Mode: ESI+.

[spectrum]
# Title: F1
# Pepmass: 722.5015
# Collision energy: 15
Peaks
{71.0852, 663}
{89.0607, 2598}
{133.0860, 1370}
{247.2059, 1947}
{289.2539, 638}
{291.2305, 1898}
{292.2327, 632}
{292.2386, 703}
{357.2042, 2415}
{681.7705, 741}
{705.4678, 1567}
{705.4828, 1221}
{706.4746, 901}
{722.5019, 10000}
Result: Ion formula probably C37H72NO12+. Estimated probability 0.58. Retention time: 558 s.
Peak formulas, by exact mass: 71.0852 = C5H11+; 89.0607 = C4H9O2+; 133.0860 = C6H13O3+; 247.2059 = C17H27O+; 289.2539 = C20H33O+; 291.2305 = C19H31O2+; 292.2386 = C19H32O2+•; 357.2042 = C22H29O4+; 705.4828 = C37H69O12+ (NH3 lost); 706.4746 = C36H68NO12+ (CH4 lost); 722.5019 = precursor

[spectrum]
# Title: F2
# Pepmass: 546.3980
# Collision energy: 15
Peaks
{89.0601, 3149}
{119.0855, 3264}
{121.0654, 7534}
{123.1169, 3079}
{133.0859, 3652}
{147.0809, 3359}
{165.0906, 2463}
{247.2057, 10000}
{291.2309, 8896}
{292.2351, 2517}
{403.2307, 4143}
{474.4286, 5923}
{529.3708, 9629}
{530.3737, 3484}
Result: Tentatively CCCCCCCCCc1ccc(OCCOCCOCCOCCOCCOCCOCCO)cc1 or a related isomer (C29H52O8, [M+NH4]+). Estimated probability 0.52. Retention time: 561 s.
Peak formulas, by exact mass: 119.0855 = C9H11+; 121.0654 = C8H9O+; 123.1169 = C9H15+; 147.0809 = C10H11O+; 165.0906 = C10H13O2+; 247.2057 = C17H27O+; 291.2309 = C19H31O2+; 403.2307 = C20H35O8+; 529.3708 = C29H53O8+ (NH3 lost)
Candidates for C29H52O8 [M+NH4]+, with the chance of each: CCCCCCCCCc1ccc(OCCOCCOCCOCCOCCOCCOCCO)cc1 0.35; CCCCCCC(C)(C)c1ccc(OCCOCCOCCOCCOCCOCCOCCO)cc1 0.04; other 0.61

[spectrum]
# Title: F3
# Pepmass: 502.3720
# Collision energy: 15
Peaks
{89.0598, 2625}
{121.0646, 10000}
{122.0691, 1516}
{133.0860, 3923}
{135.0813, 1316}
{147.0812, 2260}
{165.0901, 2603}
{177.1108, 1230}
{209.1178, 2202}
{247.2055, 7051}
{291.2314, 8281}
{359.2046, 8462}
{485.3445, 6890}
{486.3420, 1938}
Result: Tentatively CCCCCCCCCc1ccc(OCCOCCOCCOCCOCCOCCO)cc1 or a related isomer (C27H48O7, [M+NH4]+). Likely class: Benzene and substituted derivatives. Estimated probability 0.51. Retention time: 562 s.
Peak formulas, by exact mass: 121.0646 = C8H9O+; 135.0813 = C9H11O+; 147.0812 = C10H11O+; 165.0901 = C10H13O2+; 209.1178 = C12H17O3+; 247.2055 = C17H27O+; 359.2046 = C18H31O7+; 485.3445 = C27H49O7+ (NH3 lost); 486.3420 = C26H48NO7+ (CH4 lost)
Candidates for C27H48O7 [M+NH4]+, with the chance of each: CCCCCCCCCc1ccc(OCCOCCOCCOCCOCCOCCO)cc1 0.37; CCCCCCC(C)(C)c1ccc(OCCOCCOCCOCCOCCOCCO)cc1 0.29; CCC(C)CCC(CC)c1ccc(OCCOCCOCCOCCOCCOCCO)cc1 0.04; other 0.30

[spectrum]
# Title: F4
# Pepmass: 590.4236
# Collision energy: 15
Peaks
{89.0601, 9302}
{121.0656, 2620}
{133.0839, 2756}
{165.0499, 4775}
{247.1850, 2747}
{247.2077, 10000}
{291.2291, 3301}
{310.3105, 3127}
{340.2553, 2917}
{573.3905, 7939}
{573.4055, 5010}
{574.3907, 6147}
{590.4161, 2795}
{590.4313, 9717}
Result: Ion formula probably C31H60NO9+. A better scan would help confirm this. Retention time: 564 s.

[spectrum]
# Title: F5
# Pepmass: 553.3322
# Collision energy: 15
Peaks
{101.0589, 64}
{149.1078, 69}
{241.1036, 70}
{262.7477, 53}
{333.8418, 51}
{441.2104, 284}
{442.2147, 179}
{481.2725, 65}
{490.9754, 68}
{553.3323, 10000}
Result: Ion formula probably C28H50NaO9+. A better scan would help confirm this. Retention time: 566 s.

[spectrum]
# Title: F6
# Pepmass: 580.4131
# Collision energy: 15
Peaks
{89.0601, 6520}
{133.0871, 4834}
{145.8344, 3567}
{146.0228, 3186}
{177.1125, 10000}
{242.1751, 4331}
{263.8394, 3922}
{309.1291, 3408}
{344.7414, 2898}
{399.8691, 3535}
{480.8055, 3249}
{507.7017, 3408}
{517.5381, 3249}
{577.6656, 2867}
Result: Likely multiply charged ion. Another ion of the same compound would help confirm this. Estimated probability 0.90. Retention time: 569 s.

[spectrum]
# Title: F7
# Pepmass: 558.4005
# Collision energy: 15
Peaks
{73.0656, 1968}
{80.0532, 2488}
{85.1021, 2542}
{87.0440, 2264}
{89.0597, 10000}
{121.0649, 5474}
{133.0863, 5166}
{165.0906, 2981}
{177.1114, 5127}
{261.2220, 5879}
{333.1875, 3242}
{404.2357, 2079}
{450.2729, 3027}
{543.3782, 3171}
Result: Likely multiply charged ion. Another ion of the same compound would help confirm this. Estimated probability 0.90. Retention time: 570 s.

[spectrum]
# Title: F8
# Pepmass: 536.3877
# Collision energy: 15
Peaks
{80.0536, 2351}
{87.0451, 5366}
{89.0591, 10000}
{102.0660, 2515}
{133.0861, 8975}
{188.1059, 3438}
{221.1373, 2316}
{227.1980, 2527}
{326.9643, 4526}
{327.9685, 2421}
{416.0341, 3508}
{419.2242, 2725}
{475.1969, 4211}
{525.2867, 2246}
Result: Likely multiply charged ion. Another ion of the same compound would help confirm this. Estimated probability 0.90. Retention time: 571 s.

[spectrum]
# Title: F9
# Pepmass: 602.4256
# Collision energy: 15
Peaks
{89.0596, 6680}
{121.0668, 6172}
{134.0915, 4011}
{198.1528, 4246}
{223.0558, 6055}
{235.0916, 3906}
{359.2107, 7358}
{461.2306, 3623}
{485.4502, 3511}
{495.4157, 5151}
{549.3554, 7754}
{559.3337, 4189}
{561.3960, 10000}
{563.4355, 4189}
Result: Unassigned. The spectrum may be mixed. Retention time: 572 s.

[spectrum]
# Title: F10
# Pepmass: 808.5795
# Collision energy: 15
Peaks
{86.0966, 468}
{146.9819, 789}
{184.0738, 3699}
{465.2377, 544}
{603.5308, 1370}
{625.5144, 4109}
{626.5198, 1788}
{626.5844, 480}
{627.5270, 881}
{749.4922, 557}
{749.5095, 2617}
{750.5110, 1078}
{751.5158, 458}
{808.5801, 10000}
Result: Ion formula probably C44H84NNaO8P+. Likely class: Glycerophospholipids. A better scan would help confirm this. Estimated probability 0.84. Retention time: 576 s.
Peak formulas, by exact mass: 86.0966 = C5H12N+; 146.9819 = C2H5NaO4P+; 465.2377 = C23H39NaO6P+; 749.5095 = C41H75NaO8P+ (C3H9N lost); 808.5801 = precursor

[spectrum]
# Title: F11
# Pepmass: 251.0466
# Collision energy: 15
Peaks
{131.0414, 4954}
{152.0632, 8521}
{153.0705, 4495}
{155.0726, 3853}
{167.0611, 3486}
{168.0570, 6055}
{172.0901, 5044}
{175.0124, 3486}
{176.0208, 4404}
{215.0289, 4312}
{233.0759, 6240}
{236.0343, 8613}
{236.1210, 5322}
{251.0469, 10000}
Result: Precursor loses H3PO4 to 153.0705. Retention time: 577 s.

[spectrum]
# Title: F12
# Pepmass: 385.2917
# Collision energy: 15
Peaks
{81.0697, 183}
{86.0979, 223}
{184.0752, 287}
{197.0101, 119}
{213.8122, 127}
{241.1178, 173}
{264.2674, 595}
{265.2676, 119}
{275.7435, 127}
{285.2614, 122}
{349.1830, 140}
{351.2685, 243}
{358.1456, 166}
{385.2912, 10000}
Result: No annotation. Retention time: 579 s.

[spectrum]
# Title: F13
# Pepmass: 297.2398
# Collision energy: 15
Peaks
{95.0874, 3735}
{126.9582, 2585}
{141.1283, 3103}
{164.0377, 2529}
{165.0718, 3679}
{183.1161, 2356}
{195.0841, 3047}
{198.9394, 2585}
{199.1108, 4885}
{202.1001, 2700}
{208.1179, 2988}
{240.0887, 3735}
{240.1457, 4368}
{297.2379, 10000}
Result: Likely siloxane background ion. A better scan would help confirm this. Estimated probability 0.93. Retention time: 580 s.

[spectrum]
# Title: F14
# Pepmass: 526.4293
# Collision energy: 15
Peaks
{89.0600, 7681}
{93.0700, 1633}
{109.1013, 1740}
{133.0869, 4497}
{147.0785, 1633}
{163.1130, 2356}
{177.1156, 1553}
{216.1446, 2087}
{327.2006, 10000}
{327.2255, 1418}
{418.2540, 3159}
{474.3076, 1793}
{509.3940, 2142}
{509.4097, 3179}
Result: Ion formula probably C27H60NO8+. This spectrum alone may not be enough to confirm it. Estimated probability 0.79. Retention time: 585 s.
Peak formulas, by exact mass: 93.0700 = C7H9+; 109.1013 = C8H13+; 163.1130 = C11H15O+; 177.1156 = C11H15NO+•; 327.2006 = C14H31O8+
Candidates for C27H56O8 [M+NH4]+, with the chance of each: CCCCCCCCCCCCCOCCOCCOCCOCCOCCOCCOCCO 0.06; CCCCCCCCCCCC(C)OCCOCCOCCOCCOCCOCCOCCO (in silico) 0.04; other 0.90

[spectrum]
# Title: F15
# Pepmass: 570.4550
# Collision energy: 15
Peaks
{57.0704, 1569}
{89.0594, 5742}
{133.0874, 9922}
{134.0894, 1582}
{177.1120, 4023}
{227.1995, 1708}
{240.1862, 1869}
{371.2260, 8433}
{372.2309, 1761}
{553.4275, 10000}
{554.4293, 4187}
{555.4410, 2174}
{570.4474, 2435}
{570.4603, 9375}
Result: Ion formula probably C29H64NO9+. Retention time: 585 s.

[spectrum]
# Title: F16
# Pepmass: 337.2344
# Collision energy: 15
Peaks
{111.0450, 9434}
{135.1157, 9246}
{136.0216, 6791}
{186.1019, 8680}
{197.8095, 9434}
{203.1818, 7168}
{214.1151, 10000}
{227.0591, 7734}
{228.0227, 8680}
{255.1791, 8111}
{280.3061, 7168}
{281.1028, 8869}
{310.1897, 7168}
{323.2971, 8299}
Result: Ion formula probably C20H33O4+. A better scan would help confirm this. Much of the strong signal is not assigned to this ion. Retention time: 594 s.

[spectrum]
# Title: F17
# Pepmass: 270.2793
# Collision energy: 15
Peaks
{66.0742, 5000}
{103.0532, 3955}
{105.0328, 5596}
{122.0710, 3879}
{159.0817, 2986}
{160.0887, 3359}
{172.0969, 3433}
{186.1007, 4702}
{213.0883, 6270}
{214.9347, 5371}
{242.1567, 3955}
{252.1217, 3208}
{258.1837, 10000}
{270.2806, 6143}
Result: Unknown. Retention time: 596 s.

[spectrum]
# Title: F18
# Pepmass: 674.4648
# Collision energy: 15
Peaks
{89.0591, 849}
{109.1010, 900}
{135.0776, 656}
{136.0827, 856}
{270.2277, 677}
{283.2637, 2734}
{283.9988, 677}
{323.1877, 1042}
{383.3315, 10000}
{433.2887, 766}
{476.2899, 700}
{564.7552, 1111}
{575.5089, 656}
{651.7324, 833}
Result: No annotation. The spectrum may be mixed. Retention time: 606 s.

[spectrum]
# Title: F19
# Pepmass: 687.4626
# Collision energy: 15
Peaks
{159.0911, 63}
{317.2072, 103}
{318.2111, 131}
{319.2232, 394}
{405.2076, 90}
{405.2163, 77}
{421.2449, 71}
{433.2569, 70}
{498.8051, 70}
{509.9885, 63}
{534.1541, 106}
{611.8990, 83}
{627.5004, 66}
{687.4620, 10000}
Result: No annotation. The spectrum may be mixed. Retention time: 609 s.

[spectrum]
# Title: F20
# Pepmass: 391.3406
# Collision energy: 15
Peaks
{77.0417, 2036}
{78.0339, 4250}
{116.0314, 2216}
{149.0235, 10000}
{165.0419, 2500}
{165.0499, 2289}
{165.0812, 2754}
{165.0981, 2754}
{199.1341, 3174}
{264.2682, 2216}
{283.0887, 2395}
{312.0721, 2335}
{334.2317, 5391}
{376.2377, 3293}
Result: Not annotated. Retention time: 614 s.

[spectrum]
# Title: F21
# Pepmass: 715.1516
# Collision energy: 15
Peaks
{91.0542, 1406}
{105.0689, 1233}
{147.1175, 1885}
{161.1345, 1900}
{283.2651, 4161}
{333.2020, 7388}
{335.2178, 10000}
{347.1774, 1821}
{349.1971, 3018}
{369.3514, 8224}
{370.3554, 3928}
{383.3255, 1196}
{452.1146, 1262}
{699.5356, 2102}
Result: Not annotated. The spectrum may be mixed. Retention time: 617 s.

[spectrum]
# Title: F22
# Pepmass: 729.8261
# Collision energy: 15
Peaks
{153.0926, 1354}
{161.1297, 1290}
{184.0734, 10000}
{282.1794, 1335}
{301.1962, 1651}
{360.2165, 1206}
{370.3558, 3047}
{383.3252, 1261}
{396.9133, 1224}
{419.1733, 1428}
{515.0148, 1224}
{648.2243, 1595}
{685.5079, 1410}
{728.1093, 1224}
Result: No confident match or formula. The spectrum may be mixed. Retention time: 618 s.

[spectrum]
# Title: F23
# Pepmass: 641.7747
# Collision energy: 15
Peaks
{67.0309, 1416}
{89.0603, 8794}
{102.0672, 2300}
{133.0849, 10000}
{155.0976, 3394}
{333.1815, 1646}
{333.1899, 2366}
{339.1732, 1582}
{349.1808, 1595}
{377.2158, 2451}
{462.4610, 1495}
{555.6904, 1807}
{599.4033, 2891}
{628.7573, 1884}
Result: Unassigned. The spectrum may be mixed. Retention time: 620 s.

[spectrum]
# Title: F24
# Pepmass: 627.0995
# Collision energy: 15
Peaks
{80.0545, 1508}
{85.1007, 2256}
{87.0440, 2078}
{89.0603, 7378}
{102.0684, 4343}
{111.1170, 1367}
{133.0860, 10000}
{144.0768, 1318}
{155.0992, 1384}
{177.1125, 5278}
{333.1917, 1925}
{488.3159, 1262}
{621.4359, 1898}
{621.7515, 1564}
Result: Unassigned. The spectrum may be mixed. Retention time: 621 s.

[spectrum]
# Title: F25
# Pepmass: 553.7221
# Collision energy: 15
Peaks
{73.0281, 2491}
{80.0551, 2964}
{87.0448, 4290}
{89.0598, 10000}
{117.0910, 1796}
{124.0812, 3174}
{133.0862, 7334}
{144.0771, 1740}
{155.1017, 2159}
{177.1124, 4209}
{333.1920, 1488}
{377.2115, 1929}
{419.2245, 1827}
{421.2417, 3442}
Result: No annotation. The spectrum may be mixed. Retention time: 625 s.

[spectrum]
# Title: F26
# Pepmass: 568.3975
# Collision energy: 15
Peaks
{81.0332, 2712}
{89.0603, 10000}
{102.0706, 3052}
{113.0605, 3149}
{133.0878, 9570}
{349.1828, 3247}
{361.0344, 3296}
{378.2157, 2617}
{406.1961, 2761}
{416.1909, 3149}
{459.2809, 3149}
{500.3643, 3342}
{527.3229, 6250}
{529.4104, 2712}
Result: Unassigned. The spectrum may be mixed. Retention time: 625 s.

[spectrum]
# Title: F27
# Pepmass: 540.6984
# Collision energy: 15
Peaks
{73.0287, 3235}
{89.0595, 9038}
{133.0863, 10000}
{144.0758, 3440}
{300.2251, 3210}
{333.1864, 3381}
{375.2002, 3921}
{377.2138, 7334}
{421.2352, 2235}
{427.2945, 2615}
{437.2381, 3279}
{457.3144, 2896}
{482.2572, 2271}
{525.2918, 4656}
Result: Unassigned. The spectrum may be mixed. Retention time: 626 s.

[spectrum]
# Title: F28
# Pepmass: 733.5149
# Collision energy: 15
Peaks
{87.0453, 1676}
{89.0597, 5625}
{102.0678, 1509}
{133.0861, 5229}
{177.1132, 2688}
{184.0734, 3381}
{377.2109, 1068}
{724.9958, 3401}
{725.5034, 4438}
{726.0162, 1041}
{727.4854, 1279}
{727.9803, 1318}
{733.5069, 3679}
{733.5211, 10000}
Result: No annotation. Retention time: 629 s.

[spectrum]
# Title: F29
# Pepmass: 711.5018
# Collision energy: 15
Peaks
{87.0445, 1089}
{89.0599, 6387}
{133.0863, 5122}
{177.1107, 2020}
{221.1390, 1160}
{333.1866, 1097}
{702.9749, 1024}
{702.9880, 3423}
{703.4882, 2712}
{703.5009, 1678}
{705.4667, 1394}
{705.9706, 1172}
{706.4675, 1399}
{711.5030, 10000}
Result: Unknown. The spectrum may be mixed. Retention time: 629 s.

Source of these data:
Acquired on: Waters SYNAPT G2-S
